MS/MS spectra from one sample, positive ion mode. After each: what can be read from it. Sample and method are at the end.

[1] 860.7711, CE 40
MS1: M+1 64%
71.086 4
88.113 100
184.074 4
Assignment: Ion formula probably C54H102NO6+. tR 9.2 min.
Assigned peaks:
71.086: C5H11+

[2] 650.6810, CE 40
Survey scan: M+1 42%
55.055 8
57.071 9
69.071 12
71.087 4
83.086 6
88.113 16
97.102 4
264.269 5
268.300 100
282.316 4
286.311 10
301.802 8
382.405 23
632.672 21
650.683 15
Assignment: Ion formula probably C43H88NO2+. tR 9.3 min.

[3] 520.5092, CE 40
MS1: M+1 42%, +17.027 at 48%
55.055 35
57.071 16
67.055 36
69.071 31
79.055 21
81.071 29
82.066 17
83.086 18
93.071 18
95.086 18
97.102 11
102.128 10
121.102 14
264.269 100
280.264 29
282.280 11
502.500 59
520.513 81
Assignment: The ion is C34H66NO2+. tR 9.3 min.
Assigned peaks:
520.513: C34H66NO2+ precursor
502.500: C34H64NO+ (H2O lost)
121.102: C9H13+
102.128: C6H16N+
97.102: C7H13+
95.086: C7H11+
93.071: C7H9+
83.086: C6H11+
82.066: C5H8N+
81.071: C6H9+
79.055: C6H7+
69.071: C5H9+
67.055: C5H7+
57.071: C4H9+
55.055: C4H7+

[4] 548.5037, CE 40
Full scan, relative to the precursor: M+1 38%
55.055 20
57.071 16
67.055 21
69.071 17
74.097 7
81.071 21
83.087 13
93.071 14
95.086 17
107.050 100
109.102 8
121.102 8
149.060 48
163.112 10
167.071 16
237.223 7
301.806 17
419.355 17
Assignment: [M+NH4]+ of C35H62O3; probably Irganox 1076, CCCCCCCCCCCCCCCCCCOC(=O)CCc1cc(C(C)(C)C)c(O)c(C(C)(C)C)c1 or a near isomer. Class: Fatty Acyls. tR 9.3 min.
Possible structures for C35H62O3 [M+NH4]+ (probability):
Irganox 1076, CCCCCCCCCCCCCCCCCCOC(=O)CCc1cc(C(C)(C)C)c(O)c(C(C)(C)C)c1 48%
octadecyl 3-(2,6-ditert-butyl-4-hydroxyphenyl)propanoate, CCCCCCCCCCCCCCCCCCOC(=O)CCc1c(C(C)(C)C)cc(O)cc1C(C)(C)C 3%
something else 49%
Assigned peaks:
419.355: C27H47O3+
237.223: C16H29O+
167.071: C9H11O3+
163.112: C11H15O+
149.060: C9H9O2+
121.102: C9H13+
109.102: C8H13+
107.050: C7H7O+
95.086: C7H11+
93.071: C7H9+
83.087: C6H11+
81.071: C6H9+
69.071: C5H9+
67.055: C5H7+
57.071: C4H9+
55.055: C4H7+

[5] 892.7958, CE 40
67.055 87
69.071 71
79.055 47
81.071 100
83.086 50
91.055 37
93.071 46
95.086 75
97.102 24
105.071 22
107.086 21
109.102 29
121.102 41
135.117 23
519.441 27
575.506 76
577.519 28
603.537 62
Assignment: Ion C55H106NO7+, likely [M+NH4]+ of C55H102O7; structure open. The spectrum may be mixed. tR 9.3 min.
Assigned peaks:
603.537: C39H71O4+
575.506: C37H67O4+
135.117: C10H15+
121.102: C9H13+
109.102: C8H13+
107.086: C8H11+
105.071: C8H9+
97.102: C7H13+
95.086: C7H11+
93.071: C7H9+
91.055: C7H7+
83.086: C6H11+
81.071: C6H9+
79.055: C6H7+
69.071: C5H9+
67.055: C5H7+

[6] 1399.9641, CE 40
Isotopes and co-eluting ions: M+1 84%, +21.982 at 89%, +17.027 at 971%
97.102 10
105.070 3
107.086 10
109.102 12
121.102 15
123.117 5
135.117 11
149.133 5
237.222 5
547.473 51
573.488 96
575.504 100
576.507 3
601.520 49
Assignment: Ion formula probably C77H141O17P2+. Some main peaks are unassigned, so the spectrum may be mixed. tR 9.3 min.

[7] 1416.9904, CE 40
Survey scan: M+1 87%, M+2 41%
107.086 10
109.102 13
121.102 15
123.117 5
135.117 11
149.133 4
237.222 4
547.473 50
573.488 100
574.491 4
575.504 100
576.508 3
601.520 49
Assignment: Ion formula probably C77H144NO17P2+. Some main peaks are unassigned, so the spectrum may be mixed. tR 9.3 min.

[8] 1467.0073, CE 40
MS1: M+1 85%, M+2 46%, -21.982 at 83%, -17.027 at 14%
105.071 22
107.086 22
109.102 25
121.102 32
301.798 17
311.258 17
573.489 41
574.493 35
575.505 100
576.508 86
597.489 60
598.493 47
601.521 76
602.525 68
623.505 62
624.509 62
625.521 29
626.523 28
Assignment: Ion formula probably C81H146NO17P2+. Some main peaks are unassigned, so the spectrum may be mixed. tR 9.3 min.

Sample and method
Organism: Homo sapiens; Rickettsia parkeri
MS platform: Thermo Q Exactive HF hybrid Orbitrap
Material: A549 cells
Strain: A549
Time: 4 days
Treatment: Rickettsia parkeri infection
Study: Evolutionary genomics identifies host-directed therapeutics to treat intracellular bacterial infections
